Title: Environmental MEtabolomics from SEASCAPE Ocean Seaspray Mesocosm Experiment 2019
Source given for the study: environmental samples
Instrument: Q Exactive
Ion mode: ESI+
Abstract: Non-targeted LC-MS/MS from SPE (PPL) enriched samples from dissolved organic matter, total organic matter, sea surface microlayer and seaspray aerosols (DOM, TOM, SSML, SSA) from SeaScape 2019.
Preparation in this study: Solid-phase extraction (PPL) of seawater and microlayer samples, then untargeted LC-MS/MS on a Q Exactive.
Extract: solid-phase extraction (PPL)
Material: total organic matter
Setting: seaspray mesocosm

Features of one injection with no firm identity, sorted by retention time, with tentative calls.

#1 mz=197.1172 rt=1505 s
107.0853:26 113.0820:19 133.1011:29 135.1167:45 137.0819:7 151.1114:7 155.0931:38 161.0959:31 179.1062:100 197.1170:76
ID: Neutral losses: H2O to 179.1062, 2 H2O to 161.0959, CH2O2 + H2O to 133.1011. [M+H]+ of C11H16O3; best candidate, uncertain: Loliolide, CC1(C)CC(O)CC2(C)OC(=O)C=C12. Estimated probability 0.60.
Structure candidates for C11H16O3 [M+H]+, most likely first: 0.60 Loliolide, CC1(C)CC(O)CC2(C)OC(=O)C=C12; 0.40 not listed

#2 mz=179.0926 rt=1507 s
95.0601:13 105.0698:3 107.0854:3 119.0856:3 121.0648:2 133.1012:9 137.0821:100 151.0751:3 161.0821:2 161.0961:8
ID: Neutral losses: C2H2O to 137.0821. Fragments: 137.0821 C6H9N4+, 95.0601 C5H7N2+. Tentative composition C8H11N4O+. Estimated probability 0.82.

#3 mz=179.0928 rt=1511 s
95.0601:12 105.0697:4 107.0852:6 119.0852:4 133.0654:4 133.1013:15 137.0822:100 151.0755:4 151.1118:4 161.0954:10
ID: Neutral losses: C2H2O to 137.0822. Tentative composition C8H11N4O+. Estimated probability 0.82.

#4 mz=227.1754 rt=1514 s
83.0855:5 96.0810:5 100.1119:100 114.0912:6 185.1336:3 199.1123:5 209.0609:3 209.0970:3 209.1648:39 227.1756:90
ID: Neutral losses: H2O to 209.1648. Assigned ions: 209.1648 C12H21N2O+, 114.0912 C6H12NO+, 100.1119 C6H14N+, 96.0810 C6H10N+, 83.0855 C6H11+. C12H23N2O2+; most likely C12H22N2O2 as [M+H]+. No structure assigned. Estimated probability 0.81.
Structure candidates for C12H22N2O2 [M+H]+, most likely first: 0.37 1,8-diazacyclotetradecane-2,7-dione, O=C1CCCCC(=O)NCCCCCCN1; 0.63 not listed

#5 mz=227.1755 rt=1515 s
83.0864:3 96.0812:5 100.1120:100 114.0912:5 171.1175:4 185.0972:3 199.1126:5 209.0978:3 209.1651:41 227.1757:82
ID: Neutral losses: H2O to 209.1651. Fragment formulas: 209.1651 C12H21N2O+, 114.0912 C6H12NO+, 100.1120 C6H14N+, 96.0812 C6H10N+. C12H23N2O2+; most likely C12H22N2O2 as [M+H]+. No structure assigned. Estimated probability 0.81.
Structure candidates for C12H22N2O2 [M+H]+, most likely first: 0.37 1,8-diazacyclotetradecane-2,7-dione, O=C1CCCCC(=O)NCCCCCCN1; 0.63 not listed

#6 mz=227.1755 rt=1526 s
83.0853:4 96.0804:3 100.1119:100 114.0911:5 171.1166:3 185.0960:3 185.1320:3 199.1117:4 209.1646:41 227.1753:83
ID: Neutral losses: H2O to 209.1646. C12H23N2O2+; most likely C12H22N2O2 as [M+H]+. No structure assigned. Estimated probability 0.81.
Structure candidates for C12H22N2O2 [M+H]+, most likely first: 0.37 1,8-diazacyclotetradecane-2,7-dione, O=C1CCCCC(=O)NCCCCCCN1; 0.63 not listed

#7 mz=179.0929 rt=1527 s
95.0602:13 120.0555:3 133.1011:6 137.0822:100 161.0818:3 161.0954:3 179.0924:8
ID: Neutral losses: C2H2O to 137.0822. Main product ions: 137.0822 C6H9N4+, 95.0602 C5H7N2+. C8H11N4O+; most likely C8H10N4O as [M+H]+. No structure assigned. Estimated probability 0.90.

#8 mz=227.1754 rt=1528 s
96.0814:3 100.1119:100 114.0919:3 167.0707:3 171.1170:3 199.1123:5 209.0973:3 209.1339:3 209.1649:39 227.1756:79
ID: Neutral losses: H2O to 209.1649. C12H23N2O2+; most likely C12H22N2O2 as [M+H]+. No structure assigned. Estimated probability 0.82.

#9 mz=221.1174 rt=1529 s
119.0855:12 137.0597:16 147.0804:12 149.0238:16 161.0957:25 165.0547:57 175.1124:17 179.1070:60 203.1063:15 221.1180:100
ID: Neutral losses: C2H2O to 179.1070, CH2O2 to 175.1124, C4H8 to 165.0547, C2H4O2 to 161.0957. C13H17O3+; most likely C13H16O3 as [M+H]+. No structure assigned. Estimated probability 0.74.

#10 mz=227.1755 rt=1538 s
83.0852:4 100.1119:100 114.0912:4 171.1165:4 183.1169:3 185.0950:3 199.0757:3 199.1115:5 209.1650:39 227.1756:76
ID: Neutral losses: H2O to 209.1650. C12H23N2O2+; most likely C12H22N2O2 as [M+H]+. No structure assigned. This scan alone may not settle the call. Estimated probability 0.78.

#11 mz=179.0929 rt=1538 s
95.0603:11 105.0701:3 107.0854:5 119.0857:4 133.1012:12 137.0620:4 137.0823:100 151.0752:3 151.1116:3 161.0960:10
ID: Neutral losses: C2H2O to 137.0823. Fragment formulas: 137.0823 C6H9N4+, 95.0603 C5H7N2+. Tentative composition C8H11N4O+. Estimated probability 0.82.

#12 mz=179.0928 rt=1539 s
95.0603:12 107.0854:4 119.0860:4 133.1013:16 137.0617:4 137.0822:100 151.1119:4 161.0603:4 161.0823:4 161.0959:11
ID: Neutral losses: C2H2O to 137.0822. Peaks explained: 137.0822 C6H9N4+, 95.0603 C5H7N2+. Tentative composition C8H11N4O+. Estimated probability 0.82.

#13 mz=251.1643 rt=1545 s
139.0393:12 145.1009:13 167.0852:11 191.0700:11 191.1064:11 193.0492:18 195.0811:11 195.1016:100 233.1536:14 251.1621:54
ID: Neutral losses: H2O to 233.1536, C4H8 to 195.1016. Small ions: 145.1009 C11H13+, 139.0393 C7H7O3+. Candidate ion formulas, none certain: C15H23O3+ 0.89. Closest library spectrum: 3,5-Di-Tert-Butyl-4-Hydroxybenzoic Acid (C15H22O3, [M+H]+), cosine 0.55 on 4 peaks; too weak to name it.

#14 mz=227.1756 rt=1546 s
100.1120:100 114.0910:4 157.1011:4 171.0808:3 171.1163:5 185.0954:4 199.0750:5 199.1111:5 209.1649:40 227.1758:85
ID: Neutral losses: H2O to 209.1649. C12H23N2O2+; most likely C12H22N2O2 as [M+H]+. No structure assigned. This scan alone may not settle the call. Estimated probability 0.78.

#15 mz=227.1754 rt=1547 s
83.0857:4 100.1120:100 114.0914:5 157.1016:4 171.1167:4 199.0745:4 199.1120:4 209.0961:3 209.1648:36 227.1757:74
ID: Neutral losses: H2O to 209.1648. C12H23N2O2+; most likely C12H22N2O2 as [M+H]+. No structure assigned. This scan alone may not settle the call. Estimated probability 0.78.

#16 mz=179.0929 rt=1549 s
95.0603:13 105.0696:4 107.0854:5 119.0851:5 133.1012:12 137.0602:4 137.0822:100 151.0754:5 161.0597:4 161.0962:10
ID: Neutral losses: C2H2O to 137.0822. Assigned ions: 137.0822 C6H9N4+, 95.0603 C5H7N2+. Tentative composition C8H11N4O+. Estimated probability 0.82.

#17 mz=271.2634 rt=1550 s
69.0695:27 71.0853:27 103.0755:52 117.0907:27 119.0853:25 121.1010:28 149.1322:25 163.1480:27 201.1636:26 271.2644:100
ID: Tentative composition C17H35O2+.

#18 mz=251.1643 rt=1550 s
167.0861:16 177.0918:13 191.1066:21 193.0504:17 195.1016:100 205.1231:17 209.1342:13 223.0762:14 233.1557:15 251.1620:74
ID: Neutral losses: C2H6O to 205.1231, C4H8 to 195.1016. Candidate ion formulas, none certain: C15H23O3+ 0.74. Under C15H23O3+: peaks explained: 205.1231 C13H17O2+, 195.1016 C11H15O3+, 191.1066 C12H15O2+, 167.0861 C13H11+. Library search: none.

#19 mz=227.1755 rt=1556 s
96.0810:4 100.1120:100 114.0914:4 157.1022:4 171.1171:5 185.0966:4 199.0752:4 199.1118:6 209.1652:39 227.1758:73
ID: Neutral losses: H2O to 209.1652. C12H23N2O2+; most likely C12H22N2O2 as [M+H]+. No structure assigned. Estimated probability 0.81.
Structure candidates for C12H22N2O2 [M+H]+, most likely first: 0.36 1,8-diazacyclotetradecane-2,7-dione, O=C1CCCCC(=O)NCCCCCCN1; 0.64 not listed

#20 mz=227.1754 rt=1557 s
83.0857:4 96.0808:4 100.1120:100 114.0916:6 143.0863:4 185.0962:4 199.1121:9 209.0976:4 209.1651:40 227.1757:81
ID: Neutral losses: H2O to 209.1651. C12H23N2O2+; most likely C12H22N2O2 as [M+H]+. No structure assigned. This scan alone may not settle the call. Estimated probability 0.78.

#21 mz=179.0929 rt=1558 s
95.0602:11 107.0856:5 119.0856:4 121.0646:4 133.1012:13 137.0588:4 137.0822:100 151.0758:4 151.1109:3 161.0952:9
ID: Neutral losses: C2H2O to 137.0822. Tentative composition C8H11N4O+. Estimated probability 0.82.

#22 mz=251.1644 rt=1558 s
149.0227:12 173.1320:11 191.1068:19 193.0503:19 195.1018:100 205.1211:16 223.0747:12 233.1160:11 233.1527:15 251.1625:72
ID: Neutral losses: H2O to 233.1527, C4H8 to 195.1018. Candidate ion formulas, none certain: C15H23O3+ 0.71. Under C15H23O3+: assigned ions: 195.1018 C11H15O3+, 191.1068 C12H15O2+. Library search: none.

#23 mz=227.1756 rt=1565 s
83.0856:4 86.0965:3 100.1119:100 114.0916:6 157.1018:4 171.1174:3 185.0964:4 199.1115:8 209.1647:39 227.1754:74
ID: Neutral losses: H2O to 209.1647. C12H23N2O2+; most likely C12H22N2O2 as [M+H]+. No structure assigned. Estimated probability 0.81.
Structure candidates for C12H22N2O2 [M+H]+, most likely first: 0.37 1,8-diazacyclotetradecane-2,7-dione, O=C1CCCCC(=O)NCCCCCCN1; 0.63 not listed

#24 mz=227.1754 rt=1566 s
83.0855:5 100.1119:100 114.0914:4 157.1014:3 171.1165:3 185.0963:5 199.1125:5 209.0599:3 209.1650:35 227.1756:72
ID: Neutral losses: H2O to 209.1650. C12H23N2O2+; most likely C12H22N2O2 as [M+H]+. No structure assigned. Estimated probability 0.81.
Structure candidates for C12H22N2O2 [M+H]+, most likely first: 0.37 1,8-diazacyclotetradecane-2,7-dione, O=C1CCCCC(=O)NCCCCCCN1; 0.63 not listed

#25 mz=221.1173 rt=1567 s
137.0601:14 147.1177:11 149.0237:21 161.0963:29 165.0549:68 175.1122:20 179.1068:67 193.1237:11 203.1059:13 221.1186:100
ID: Neutral losses: C2H2O to 179.1068, CH2O2 to 175.1122, C4H8 to 165.0549, C2H4O2 to 161.0963. Fragment formulas: 179.1068 C11H15O2+, 175.1122 C12H15O+, 165.0549 C9H9O3+, 161.0963 C11H13O+, 149.0237 C8H5O3+, 137.0601 C8H9O2+. C13H17O3+; most likely C13H16O3 as [M+H]+. No structure assigned. Estimated probability 0.75.

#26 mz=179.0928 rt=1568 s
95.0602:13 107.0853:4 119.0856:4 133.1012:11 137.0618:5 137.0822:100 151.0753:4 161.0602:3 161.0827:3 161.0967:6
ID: Neutral losses: C2H2O to 137.0822. Tentative composition C8H11N4O+. Estimated probability 0.82.

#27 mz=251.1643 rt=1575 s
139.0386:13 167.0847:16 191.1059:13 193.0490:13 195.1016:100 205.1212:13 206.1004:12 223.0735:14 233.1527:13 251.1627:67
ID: Neutral losses: H2O to 233.1527, C4H8 to 195.1016. C15H23O3+; most likely C15H22O3 as [M+H]+. No structure assigned. Estimated probability 0.72.

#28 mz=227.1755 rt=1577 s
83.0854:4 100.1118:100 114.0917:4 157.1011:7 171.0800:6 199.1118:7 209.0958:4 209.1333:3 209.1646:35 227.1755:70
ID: Neutral losses: H2O to 209.1646. C12H23N2O2+; most likely C12H22N2O2 as [M+H]+. No structure assigned. This scan alone may not settle the call. Estimated probability 0.78.

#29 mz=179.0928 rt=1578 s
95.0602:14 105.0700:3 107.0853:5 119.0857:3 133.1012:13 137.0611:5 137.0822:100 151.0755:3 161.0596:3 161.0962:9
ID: Neutral losses: C2H2O to 137.0822. Tentative composition C8H11N4O+. Estimated probability 0.82.

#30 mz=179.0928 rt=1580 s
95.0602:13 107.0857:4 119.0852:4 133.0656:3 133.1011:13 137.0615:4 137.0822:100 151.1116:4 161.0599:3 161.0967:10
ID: Neutral losses: C2H2O to 137.0822. Tentative composition C8H11N4O+. Estimated probability 0.82.
